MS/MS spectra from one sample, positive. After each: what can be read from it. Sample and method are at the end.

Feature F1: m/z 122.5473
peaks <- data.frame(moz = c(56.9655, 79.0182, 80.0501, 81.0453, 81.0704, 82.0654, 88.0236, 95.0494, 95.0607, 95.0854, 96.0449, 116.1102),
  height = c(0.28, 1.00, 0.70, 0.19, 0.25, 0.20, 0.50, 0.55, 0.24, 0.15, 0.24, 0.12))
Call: No confident match or formula. Retention time: 508 s.

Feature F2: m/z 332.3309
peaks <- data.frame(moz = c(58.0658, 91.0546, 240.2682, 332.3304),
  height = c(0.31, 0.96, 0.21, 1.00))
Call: Likely Benzyl-dimethyl-tetradecylammonium, CCCCCCCCCCCCCC[N+](C)(C)Cc1ccccc1 or a close isomer (C23H42N, [M]+). Likely class: Benzene and substituted derivatives. Confidence 0.80. Retention time: 510 s.
Ranked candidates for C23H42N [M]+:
Benzyl-dimethyl-tetradecylammonium, CCCCCCCCCCCCCC[N+](C)(C)Cc1ccccc1: 80%
other: 20%
Peaks:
58.0658 C3H8N+
91.0546 C7H7+
240.2682 C16H34N+ loss of C7H8
332.3304 C23H42N+ (precursor)

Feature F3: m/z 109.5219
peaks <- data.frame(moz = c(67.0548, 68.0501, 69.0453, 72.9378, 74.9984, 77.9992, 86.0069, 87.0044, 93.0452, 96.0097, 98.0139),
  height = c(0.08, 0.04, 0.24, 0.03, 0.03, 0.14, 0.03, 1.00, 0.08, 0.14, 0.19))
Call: Unknown. Retention time: 511 s.

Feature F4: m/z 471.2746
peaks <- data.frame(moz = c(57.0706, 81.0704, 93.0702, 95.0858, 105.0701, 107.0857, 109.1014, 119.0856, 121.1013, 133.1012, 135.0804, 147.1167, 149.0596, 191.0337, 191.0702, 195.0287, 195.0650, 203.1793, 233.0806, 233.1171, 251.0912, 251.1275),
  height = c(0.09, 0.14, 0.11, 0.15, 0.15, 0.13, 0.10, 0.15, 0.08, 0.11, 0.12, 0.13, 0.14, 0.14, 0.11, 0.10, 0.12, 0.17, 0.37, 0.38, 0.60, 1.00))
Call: Ion C28H39O6+, likely [M+H]+ of C28H38O6; structure open. Confidence 0.77. Retention time: 513 s.
Peaks:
57.0706 C4H9+
81.0704 C6H9+
93.0702 C7H9+
95.0858 C7H11+
105.0701 C8H9+
107.0857 C8H11+
109.1014 C8H13+
119.0856 C9H11+
121.1013 C9H13+
133.1012 C10H13+
135.0804 C9H11O+
147.1167 C11H15+
149.0596 C9H9O2+
191.0337 C10H7O4+
191.0702 C11H11O3+
195.0287 C9H7O5+
195.0650 C10H11O4+
203.1793 C15H23+
233.0806 C13H13O4+
233.1171 C14H17O3+
251.0912 C13H15O5+
251.1275 C14H19O4+

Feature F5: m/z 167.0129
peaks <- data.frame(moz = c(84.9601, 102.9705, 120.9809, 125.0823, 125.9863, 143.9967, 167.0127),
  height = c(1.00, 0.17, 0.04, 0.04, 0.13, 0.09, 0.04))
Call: Likely inorganic or metal-containing ion. Confidence 0.80. Retention time: 513 s.

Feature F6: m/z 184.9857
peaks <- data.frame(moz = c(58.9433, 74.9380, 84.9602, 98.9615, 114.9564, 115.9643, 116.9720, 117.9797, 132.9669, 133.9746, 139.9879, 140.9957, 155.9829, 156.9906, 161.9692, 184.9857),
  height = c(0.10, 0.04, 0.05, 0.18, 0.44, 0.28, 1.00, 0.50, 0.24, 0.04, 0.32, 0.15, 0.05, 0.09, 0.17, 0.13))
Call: Likely inorganic or metal-containing ion. Confidence 0.80. Retention time: 515 s.

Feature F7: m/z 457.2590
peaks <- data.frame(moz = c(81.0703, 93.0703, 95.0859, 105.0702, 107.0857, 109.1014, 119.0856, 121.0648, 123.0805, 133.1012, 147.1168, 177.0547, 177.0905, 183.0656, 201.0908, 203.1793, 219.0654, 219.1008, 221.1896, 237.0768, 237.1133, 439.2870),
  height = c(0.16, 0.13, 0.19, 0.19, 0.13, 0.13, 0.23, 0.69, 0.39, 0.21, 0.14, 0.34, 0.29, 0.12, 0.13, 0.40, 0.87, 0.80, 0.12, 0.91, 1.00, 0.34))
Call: Candidate ion formulas, none certain: C27H37O6+ 0.70. Under C27H37O6+: assigned ions: 237.1133 C13H17O4+, 237.0768 C12H13O5+, 221.1896 C15H25O+, 219.0654 C12H11O4+, 203.1793 C15H23+, 201.0908 C13H13O2+, 183.0656 C9H11O4+, 177.0905 C11H13O2+, 177.0547 C10H9O3+, 147.1168 C11H15+, 133.1012 C10H13+, 123.0805 C8H11O+, 121.0648 C8H9O+, 119.0856 C9H11+, 109.1014 C8H13+, 107.0857 C8H11+, 105.0702 C8H9+, 95.0859 C7H11+, 93.0703 C7H9+, 81.0703 C6H9+. Retention time: 515 s.

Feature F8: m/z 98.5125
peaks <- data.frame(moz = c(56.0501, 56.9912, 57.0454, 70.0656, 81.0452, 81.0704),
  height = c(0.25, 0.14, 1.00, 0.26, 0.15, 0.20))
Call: Unassigned. Retention time: 516 s.

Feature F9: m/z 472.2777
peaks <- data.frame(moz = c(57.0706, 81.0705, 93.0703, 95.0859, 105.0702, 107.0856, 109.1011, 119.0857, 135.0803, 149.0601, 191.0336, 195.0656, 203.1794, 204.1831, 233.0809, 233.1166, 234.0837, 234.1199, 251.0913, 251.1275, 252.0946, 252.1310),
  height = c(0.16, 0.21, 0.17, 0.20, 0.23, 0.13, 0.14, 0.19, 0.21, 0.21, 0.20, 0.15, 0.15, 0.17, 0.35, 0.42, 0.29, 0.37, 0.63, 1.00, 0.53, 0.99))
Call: Composition C28H39O6+; not identified further. The selected precursor is its M+1 isotope peak. Confidence 0.98. Retention time: 516 s.

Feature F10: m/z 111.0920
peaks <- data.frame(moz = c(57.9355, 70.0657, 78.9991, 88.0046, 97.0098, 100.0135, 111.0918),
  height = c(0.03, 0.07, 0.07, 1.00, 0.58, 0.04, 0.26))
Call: Composition C6H11N2+; not identified further. This scan alone may not settle the call. Much of the strong signal is not assigned to this ion. Retention time: 516 s.

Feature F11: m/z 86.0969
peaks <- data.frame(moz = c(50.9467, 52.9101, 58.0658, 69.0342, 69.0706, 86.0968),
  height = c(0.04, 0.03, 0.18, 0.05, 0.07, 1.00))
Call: Tentative composition C5H12N+. Confidence 0.64. Retention time: 517 s.
Ranked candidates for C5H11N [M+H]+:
2-ethyl-3-methylaziridine, CCC1NC1C: 19%
1-propan-2-ylaziridine, CC(C)N1CC1: 4%
other: 77%
Peaks:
58.0658 C3H8N+ loss of C2H4
69.0706 C5H9+ loss of NH3
86.0968 C5H12N+ (precursor)

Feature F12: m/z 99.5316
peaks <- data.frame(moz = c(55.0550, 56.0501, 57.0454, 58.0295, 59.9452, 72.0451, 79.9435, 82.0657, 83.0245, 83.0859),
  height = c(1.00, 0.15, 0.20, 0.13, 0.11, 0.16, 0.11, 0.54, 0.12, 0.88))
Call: Not annotated. Retention time: 519 s.

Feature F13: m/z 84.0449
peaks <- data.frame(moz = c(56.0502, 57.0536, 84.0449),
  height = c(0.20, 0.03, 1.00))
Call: Tentative composition C4H6NO+. Confidence 0.71. Retention time: 519 s.
Peaks:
56.0502 C3H6N+ loss of CO
84.0449 C4H6NO+ (precursor)

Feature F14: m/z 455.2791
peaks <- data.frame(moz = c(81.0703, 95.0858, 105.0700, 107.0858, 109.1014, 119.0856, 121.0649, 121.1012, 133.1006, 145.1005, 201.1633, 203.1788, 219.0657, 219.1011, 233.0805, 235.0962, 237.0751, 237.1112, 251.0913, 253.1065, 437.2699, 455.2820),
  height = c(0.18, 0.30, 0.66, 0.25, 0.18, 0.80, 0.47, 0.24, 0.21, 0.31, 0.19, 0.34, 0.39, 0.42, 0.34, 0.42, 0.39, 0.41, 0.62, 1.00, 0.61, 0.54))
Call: Tentative composition C28H39O5+. Confidence 0.69. Retention time: 521 s.
Ranked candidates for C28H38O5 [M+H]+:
C=C(C)C1C=C2C(C)CCC(Cc3c(O)c(C=O)c(O)c(C(=O)CC(C)C)c3O)C2(C)CC1: 8%
CC1=CC2C(CCC3(C)Oc4c(C=O)c(O)c(C(=O)CC(C)C)c(O)c4CC3CC1)C2(C)C: 5%
other: 87%
Peaks:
81.0703 C6H9+
95.0858 C7H11+
105.0700 C8H9+
107.0858 C8H11+
109.1014 C8H13+
119.0856 C9H11+
121.0649 C8H9O+
121.1012 C9H13+
133.1006 C10H13+
145.1005 C11H13+
201.1633 C15H21+
203.1788 C15H23+
219.0657 C12H11O4+
219.1011 C13H15O3+
233.0805 C13H13O4+
235.0962 C13H15O4+
237.0751 C12H13O5+
251.0913 C13H15O5+
253.1065 C13H17O5+
437.2699 C28H37O4+ loss of H2O
455.2820 C28H39O5+ (precursor)

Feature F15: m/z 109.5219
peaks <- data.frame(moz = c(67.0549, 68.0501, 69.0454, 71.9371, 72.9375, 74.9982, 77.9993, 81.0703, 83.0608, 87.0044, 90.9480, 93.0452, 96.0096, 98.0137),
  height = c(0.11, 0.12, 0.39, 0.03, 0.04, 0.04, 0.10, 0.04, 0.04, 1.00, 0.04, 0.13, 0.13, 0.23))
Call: No annotation. Retention time: 522 s.

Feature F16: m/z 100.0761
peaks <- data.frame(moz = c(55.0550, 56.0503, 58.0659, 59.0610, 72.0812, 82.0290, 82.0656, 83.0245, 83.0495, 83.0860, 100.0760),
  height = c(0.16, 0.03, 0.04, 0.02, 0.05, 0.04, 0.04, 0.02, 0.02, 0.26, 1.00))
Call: Tentative composition C5H10NO+. Confidence 0.86. Retention time: 522 s.
Peaks:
55.0550 C4H7+ loss of CH3NO
56.0503 C3H6N+ loss of C2H4O
58.0659 C3H8N+ loss of C2H2O
72.0812 C4H10N+ loss of CO
82.0656 C5H8N+ loss of H2O
83.0495 C5H7O+ loss of NH3
100.0760 C5H10NO+ (precursor)

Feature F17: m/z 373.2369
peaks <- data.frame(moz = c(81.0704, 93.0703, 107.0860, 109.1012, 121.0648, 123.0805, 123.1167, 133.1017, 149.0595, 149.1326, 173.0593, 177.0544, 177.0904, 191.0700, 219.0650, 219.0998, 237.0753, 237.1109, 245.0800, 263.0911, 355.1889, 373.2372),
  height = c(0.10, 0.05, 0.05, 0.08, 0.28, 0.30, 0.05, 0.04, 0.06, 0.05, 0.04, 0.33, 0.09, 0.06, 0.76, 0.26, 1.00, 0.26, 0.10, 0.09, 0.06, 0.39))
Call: Tentative composition C23H33O4+. Confidence 0.83. Retention time: 523 s.
Ranked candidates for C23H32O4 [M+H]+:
CC(=O)OC1CCC2(C)C(CCC3C4CC=C(C(C)=O)C4(C)CC(=O)C32)C1: 14%
other: 86%
Peaks:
81.0704 C6H9+
93.0703 C7H9+
107.0860 C8H11+
109.1012 C8H13+
121.0648 C8H9O+
123.0805 C8H11O+
123.1167 C9H15+
133.1017 C10H13+
149.0595 C9H9O2+
149.1326 C11H17+
173.0593 C11H9O2+
177.0544 C10H9O3+
177.0904 C11H13O2+
191.0700 C11H11O3+
219.0650 C12H11O4+
373.2372 C23H33O4+ (precursor)

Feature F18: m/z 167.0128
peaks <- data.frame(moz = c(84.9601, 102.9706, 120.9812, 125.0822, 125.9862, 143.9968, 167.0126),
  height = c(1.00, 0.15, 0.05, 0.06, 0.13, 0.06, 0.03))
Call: Likely inorganic or metal-containing ion. Confidence 0.80. Retention time: 524 s.

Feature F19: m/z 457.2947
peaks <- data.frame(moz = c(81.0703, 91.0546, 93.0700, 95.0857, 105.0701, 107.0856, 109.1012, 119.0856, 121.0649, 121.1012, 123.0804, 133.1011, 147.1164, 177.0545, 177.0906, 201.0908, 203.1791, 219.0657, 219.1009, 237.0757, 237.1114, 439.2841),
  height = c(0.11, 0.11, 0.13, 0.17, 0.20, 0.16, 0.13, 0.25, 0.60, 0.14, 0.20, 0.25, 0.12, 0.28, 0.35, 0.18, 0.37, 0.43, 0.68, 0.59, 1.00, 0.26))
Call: Composition C28H41O5+; not identified further. Confidence 0.99. Retention time: 526 s.
Peaks:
81.0703 C6H9+
91.0546 C7H7+
93.0700 C7H9+
95.0857 C7H11+
105.0701 C8H9+
107.0856 C8H11+
109.1012 C8H13+
119.0856 C9H11+
121.0649 C8H9O+
121.1012 C9H13+
123.0804 C8H11O+
133.1011 C10H13+
147.1164 C11H15+
177.0545 C10H9O3+
177.0906 C11H13O2+
201.0908 C13H13O2+
203.1791 C15H23+
219.0657 C12H11O4+
237.0757 C12H13O5+
439.2841 C28H39O4+ loss of H2O

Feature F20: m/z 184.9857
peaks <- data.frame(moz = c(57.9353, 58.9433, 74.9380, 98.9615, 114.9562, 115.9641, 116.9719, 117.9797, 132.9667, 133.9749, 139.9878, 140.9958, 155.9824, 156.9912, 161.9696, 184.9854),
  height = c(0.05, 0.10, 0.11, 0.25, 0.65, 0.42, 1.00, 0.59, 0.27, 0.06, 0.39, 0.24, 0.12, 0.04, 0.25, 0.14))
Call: Likely inorganic or metal-containing ion. Confidence 0.80. Retention time: 526 s.

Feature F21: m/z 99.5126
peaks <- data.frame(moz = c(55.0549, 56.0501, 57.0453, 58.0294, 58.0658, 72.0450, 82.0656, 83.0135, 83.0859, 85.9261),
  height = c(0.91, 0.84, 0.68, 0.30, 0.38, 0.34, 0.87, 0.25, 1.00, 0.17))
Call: No confident match or formula. Retention time: 527 s.

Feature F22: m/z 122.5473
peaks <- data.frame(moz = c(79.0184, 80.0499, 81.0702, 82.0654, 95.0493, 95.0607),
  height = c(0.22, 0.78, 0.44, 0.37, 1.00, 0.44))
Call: Unknown. Retention time: 529 s.

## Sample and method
MS platform: Q Exactive Plus
This injection: state: CA; setting: city: Ladera Ranch; method: C18 reverse phase, positive mode, Q Exactive Plus; extract: methanol/dichloromethane/ethyl acetate/acetonitrile 1:1:1:1; material: backyard soil
Dataset: Universtiy of Oklahoma USA soils 2019
MassIVE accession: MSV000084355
